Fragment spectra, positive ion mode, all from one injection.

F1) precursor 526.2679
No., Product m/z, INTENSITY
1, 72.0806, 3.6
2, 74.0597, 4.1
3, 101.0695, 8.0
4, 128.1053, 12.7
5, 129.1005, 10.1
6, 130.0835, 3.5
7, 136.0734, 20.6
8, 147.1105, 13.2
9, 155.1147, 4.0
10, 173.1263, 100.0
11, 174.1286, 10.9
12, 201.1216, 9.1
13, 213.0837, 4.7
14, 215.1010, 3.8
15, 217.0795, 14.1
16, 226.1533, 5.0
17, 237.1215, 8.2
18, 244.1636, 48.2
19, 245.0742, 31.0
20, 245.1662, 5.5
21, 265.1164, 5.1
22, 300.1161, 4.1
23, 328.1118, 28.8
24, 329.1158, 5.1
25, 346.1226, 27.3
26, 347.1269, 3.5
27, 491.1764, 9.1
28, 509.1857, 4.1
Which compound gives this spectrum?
By mass alone: 147.1105 C6H15N2O2+, 101.0695 C4H9N2O+. RT = 2.7 min

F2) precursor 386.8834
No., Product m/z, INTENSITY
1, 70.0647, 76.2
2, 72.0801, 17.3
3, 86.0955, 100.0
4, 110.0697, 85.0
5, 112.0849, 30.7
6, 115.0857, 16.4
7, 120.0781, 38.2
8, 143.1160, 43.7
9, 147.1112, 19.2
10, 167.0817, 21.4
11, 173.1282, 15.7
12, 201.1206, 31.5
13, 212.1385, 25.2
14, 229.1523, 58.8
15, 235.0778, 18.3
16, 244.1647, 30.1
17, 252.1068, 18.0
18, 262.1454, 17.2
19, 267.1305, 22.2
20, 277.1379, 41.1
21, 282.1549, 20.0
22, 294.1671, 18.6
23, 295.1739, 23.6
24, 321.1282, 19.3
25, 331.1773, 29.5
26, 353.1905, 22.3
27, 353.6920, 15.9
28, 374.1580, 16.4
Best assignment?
By mass alone: 86.0955 C5H12N+, 72.0801 C4H10N+, 70.0647 C4H8N+. Often a marker: 86.0955 (leucine or isoleucine immonium), 70.0647 (proline immonium); isomers are possible. RT = 2.7 min

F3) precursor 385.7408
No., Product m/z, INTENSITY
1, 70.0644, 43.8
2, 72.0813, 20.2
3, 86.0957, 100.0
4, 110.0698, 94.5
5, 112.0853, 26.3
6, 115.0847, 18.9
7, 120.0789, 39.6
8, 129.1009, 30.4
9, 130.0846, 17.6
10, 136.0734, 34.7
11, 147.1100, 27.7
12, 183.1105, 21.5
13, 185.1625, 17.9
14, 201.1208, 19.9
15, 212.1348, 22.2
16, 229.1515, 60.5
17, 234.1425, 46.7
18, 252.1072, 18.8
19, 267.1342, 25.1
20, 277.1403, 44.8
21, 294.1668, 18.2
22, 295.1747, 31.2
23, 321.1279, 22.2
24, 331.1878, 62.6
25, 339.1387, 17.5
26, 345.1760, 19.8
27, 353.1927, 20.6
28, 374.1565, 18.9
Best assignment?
By mass alone: 147.1100 C6H15N2O2+, 86.0957 C5H12N+, 70.0644 C4H8N+. Often a marker: 86.0957 (leucine or isoleucine immonium), 70.0644 (proline immonium); isomers are possible. RT = 2.6 min

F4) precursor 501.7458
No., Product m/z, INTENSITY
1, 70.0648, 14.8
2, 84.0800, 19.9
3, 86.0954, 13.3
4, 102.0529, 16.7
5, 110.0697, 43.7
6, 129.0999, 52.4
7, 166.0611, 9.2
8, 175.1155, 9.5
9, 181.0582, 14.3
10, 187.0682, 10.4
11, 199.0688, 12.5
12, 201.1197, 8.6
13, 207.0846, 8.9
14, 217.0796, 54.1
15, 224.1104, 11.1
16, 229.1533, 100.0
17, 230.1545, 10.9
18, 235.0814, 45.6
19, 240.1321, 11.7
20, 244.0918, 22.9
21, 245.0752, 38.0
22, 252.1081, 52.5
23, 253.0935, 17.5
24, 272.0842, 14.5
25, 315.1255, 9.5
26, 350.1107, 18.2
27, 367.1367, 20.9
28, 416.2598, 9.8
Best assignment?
By mass alone: 102.0529 C4H8NO2+, 84.0800 C5H10N+, 70.0648 C4H8N+. Often a marker: 84.0800 (lysine or pipecolate immonium); isomers are possible. RT = 2.6 min

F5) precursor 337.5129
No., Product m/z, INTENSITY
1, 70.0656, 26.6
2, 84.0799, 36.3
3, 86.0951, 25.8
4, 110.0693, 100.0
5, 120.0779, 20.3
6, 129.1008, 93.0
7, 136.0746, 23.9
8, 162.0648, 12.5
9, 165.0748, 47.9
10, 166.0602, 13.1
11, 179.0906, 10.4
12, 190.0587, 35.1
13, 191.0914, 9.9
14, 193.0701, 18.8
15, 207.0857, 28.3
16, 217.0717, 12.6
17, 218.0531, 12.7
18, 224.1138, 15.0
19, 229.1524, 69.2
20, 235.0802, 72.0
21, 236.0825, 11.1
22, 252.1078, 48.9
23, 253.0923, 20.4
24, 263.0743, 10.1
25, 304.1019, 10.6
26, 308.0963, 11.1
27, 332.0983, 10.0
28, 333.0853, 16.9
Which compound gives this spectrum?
By mass alone: 86.0951 C5H12N+, 84.0799 C5H10N+, 70.0656 C4H8N+. Often a marker: 86.0951 (leucine or isoleucine immonium), 84.0799 (lysine or pipecolate immonium), 70.0656 (proline immonium); isomers are possible. RT = 2.6 min

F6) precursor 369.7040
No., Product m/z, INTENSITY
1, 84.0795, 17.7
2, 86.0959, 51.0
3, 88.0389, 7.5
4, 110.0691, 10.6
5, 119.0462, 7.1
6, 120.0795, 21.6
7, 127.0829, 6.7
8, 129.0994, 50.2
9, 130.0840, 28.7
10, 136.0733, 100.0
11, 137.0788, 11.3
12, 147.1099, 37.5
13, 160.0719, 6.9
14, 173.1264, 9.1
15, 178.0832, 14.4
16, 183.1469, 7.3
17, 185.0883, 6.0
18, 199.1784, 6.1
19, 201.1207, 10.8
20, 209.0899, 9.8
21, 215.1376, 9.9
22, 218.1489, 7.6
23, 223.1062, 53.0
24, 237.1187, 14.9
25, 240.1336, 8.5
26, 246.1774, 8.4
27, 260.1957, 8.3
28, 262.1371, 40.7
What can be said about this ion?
By mass alone: 147.1099 C6H15N2O2+, 86.0959 C5H12N+, 84.0795 C5H10N+. Often a marker: 86.0959 (leucine or isoleucine immonium), 84.0795 (lysine or pipecolate immonium); isomers are possible. RT = 2.5 min

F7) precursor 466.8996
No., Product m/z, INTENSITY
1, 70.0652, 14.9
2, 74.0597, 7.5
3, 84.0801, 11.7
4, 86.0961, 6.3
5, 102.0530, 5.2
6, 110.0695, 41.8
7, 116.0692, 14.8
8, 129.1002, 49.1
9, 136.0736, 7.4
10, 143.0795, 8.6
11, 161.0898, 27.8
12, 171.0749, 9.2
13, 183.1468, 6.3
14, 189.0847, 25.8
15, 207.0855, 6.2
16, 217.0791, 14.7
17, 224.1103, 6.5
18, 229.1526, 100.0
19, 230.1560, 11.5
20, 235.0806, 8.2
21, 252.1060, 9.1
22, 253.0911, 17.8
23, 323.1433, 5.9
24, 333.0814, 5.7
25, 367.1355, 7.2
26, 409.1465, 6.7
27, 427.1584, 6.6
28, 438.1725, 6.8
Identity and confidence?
By mass alone: 161.0898 C6H13N2O3+, 116.0692 C5H10NO2+, 70.0652 C4H8N+. RT = 2.7 min

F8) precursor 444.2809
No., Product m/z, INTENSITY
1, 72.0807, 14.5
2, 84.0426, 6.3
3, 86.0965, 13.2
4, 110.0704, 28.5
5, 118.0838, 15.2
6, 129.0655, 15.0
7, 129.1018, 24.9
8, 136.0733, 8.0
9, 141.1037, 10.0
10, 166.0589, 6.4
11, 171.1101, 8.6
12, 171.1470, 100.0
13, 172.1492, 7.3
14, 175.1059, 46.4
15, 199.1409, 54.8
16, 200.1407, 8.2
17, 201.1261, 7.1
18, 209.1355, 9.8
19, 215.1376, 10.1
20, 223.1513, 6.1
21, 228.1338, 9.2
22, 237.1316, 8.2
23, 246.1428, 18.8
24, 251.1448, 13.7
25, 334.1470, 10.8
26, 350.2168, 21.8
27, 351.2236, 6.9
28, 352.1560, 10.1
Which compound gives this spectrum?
Ion C20H38N5O6+, likely [M+H]+ of C20H37N5O6; structure open. RT = 2.5 min.
Candidates for C20H37N5O6 [M+H]+, with the chance of each: CC(NC(=O)C(NC(=O)C(N)C(C)C)C(C)C)C(=O)NCC(=O)NC(C(=O)O)C(C)C (in silico) (0.19); something else (0.81)

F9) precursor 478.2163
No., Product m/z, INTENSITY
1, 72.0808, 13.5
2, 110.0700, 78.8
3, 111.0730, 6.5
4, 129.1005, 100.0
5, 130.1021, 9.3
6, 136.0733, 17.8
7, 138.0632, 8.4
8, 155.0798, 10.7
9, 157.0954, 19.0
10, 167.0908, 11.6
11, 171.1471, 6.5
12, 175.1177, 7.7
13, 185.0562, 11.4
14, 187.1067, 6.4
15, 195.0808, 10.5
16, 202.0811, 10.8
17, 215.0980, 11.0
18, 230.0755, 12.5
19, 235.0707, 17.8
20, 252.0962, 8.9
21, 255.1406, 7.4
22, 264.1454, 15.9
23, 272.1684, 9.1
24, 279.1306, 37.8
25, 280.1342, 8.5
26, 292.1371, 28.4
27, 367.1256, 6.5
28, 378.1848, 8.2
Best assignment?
By mass alone: 72.0808 C4H10N+. RT = 2.5 min

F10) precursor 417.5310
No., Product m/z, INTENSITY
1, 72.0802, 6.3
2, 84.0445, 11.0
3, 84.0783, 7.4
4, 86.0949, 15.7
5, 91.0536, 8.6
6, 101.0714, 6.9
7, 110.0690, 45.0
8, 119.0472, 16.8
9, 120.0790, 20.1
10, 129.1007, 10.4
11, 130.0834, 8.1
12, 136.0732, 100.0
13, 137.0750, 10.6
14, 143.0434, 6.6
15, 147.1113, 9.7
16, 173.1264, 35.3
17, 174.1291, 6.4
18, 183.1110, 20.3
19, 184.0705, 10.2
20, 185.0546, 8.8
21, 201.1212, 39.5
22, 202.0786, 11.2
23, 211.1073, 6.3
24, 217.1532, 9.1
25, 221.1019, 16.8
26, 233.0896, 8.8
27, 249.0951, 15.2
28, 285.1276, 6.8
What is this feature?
By mass alone: 91.0536 C7H7+, 86.0949 C5H12N+, 84.0445 C4H6NO+. RT = 2.7 min

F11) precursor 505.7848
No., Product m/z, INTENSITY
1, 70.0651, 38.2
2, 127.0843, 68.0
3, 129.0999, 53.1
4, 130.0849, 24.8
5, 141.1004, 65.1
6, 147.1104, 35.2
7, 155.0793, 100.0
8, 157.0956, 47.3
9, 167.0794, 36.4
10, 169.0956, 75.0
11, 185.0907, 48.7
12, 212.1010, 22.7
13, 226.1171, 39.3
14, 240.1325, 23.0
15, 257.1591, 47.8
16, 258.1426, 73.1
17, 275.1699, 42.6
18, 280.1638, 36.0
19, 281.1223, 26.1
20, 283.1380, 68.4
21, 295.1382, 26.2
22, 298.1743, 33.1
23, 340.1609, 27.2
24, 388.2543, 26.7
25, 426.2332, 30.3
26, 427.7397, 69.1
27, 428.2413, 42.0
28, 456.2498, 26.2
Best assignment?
By mass alone: 147.1104 C6H15N2O2+, 70.0651 C4H8N+. Often a marker: 70.0651 (proline immonium); isomers are possible. RT = 2.6 min

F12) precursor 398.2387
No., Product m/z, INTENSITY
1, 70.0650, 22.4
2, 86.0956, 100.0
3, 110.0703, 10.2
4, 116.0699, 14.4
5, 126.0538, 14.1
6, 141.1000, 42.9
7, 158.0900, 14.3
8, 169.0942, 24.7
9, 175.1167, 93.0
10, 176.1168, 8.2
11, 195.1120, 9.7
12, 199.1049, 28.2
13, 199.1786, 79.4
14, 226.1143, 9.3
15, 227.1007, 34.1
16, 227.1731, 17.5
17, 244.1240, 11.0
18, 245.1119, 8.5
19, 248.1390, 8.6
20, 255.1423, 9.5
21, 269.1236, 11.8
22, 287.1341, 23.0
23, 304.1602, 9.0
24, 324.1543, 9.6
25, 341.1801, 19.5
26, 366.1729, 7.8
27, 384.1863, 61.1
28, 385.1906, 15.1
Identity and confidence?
By mass alone: 116.0699 C5H10NO2+, 86.0956 C5H12N+, 70.0650 C4H8N+. Often a marker: 86.0956 (leucine or isoleucine immonium), 70.0650 (proline immonium); isomers are possible. RT = 2.7 min

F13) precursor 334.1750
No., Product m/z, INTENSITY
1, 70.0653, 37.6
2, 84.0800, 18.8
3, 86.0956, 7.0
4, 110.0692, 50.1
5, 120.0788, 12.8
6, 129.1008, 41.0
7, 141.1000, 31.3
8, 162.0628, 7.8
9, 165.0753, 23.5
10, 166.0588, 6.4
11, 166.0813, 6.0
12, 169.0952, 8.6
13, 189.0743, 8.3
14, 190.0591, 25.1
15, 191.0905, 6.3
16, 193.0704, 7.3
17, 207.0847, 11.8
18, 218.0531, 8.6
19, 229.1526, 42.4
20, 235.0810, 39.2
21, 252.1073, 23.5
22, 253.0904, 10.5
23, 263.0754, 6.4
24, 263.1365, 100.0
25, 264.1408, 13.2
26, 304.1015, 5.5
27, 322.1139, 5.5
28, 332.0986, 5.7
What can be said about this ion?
[M+H]+ of C17H23N3O4; a weak lead is Ala-Pro-Phe, CC(N)C(=O)N1CCCC1C(=O)NC(Cc1ccccc1)C(=O)O or something close to it. RT = 2.6 min.
Candidates for C17H23N3O4 [M+H]+, with the chance of each: Ala-Pro-Phe, CC(N)C(=O)N1CCCC1C(=O)NC(Cc1ccccc1)C(=O)O (0.51); CNCC(=O)N1CCCC1C(=O)NC(Cc1ccccc1)C(=O)O (in silico) (0.04); something else (0.45)

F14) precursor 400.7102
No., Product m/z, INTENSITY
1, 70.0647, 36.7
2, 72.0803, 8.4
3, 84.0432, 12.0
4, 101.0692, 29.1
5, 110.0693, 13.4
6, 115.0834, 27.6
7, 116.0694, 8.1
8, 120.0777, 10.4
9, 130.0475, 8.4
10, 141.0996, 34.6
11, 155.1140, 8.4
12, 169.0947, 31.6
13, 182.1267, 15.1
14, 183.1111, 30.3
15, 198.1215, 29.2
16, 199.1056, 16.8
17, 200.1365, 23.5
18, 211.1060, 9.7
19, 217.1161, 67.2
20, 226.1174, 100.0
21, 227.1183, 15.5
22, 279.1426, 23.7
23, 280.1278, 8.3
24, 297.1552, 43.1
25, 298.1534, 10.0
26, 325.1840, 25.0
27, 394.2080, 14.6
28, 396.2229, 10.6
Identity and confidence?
By mass alone: 101.0692 C4H9N2O+, 84.0432 C4H6NO+, 70.0647 C4H8N+. Often a marker: 70.0647 (proline immonium); isomers are possible. RT = 2.5 min

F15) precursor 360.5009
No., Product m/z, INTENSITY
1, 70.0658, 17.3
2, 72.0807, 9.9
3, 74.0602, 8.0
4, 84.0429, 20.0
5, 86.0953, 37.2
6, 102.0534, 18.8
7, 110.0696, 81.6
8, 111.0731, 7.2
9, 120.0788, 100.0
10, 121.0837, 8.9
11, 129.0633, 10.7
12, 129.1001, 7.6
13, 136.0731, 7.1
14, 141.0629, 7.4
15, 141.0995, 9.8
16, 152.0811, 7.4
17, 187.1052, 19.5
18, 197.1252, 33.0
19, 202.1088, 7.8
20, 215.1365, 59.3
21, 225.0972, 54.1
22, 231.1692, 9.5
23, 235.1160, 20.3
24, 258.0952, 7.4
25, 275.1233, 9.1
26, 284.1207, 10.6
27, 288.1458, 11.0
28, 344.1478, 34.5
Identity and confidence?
By mass alone: 102.0534 C4H8NO2+, 86.0953 C5H12N+, 70.0658 C4H8N+. Often a marker: 86.0953 (leucine or isoleucine immonium), 70.0658 (proline immonium); isomers are possible. RT = 2.5 min

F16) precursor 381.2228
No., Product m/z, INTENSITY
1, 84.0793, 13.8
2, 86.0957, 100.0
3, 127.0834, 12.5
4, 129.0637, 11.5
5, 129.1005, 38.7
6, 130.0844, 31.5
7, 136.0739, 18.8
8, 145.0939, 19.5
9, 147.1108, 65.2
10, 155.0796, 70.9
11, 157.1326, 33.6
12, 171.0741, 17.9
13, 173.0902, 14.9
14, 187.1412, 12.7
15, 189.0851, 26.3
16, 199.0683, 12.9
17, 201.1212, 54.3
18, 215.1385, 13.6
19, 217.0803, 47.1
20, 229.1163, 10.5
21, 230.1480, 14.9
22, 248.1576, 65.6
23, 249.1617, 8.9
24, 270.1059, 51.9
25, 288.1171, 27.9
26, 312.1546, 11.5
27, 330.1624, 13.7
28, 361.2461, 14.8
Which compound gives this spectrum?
By mass alone: 86.0957 C5H12N+, 84.0793 C5H10N+. Often a marker: 86.0957 (leucine or isoleucine immonium); isomers are possible. RT = 2.5 min

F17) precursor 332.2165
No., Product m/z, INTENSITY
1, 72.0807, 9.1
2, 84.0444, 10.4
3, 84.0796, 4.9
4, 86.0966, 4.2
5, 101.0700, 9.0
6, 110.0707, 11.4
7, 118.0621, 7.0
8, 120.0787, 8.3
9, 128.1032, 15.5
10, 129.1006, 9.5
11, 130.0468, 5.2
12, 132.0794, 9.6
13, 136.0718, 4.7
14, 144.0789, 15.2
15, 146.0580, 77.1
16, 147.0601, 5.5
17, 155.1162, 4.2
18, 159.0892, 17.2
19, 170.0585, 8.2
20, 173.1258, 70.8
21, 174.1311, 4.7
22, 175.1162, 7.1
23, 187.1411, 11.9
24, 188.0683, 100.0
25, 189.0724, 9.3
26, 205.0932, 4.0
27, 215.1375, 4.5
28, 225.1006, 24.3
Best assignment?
Tentative composition C15H30N3O5+. RT = 2.5 min

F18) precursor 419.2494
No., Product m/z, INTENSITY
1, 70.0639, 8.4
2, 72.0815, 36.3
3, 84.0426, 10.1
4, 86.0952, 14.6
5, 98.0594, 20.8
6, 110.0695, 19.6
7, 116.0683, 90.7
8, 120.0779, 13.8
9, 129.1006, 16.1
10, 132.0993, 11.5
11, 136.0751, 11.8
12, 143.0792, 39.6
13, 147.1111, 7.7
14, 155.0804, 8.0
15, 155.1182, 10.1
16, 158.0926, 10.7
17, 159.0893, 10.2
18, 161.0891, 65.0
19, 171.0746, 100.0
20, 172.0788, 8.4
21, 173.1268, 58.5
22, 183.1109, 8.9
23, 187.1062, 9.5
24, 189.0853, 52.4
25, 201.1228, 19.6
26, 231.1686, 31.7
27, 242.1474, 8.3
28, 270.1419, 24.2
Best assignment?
[M+H]+ of C18H34N4O7; a weak lead is CC(C)CC(NC(=O)C(NC(=O)C(NC(=O)C(N)CO)C(C)O)C(C)C)C(=O)O or something close to it. Likely class: Carboxylic acids and derivatives. RT = 2.6 min.
Candidates for C18H34N4O7 [M+H]+, with the chance of each: CC(C)CC(NC(=O)C(NC(=O)C(NC(=O)C(N)CO)C(C)O)C(C)C)C(=O)O (0.22); CCC(C)C(NC(=O)C(NC(=O)C(NC(=O)C(N)CO)C(C)O)C(C)C)C(=O)O (in silico) (0.04); something else (0.74)

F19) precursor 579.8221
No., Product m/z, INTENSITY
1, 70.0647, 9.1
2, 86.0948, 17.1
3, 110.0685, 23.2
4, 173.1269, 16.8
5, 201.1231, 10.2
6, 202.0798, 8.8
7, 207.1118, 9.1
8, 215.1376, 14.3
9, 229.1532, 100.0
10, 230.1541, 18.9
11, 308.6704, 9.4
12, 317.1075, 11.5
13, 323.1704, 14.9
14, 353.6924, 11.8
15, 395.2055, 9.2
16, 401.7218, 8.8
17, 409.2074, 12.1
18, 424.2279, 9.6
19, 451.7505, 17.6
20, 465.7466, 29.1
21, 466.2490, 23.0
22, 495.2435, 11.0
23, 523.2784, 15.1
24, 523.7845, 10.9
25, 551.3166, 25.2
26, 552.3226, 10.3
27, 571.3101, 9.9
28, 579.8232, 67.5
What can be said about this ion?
By mass alone: 86.0948 C5H12N+, 70.0647 C4H8N+. Often a marker: 86.0948 (leucine or isoleucine immonium); isomers are possible. RT = 2.6 min

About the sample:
Sample origin: Mus musculus
Acquired on: impact
Sample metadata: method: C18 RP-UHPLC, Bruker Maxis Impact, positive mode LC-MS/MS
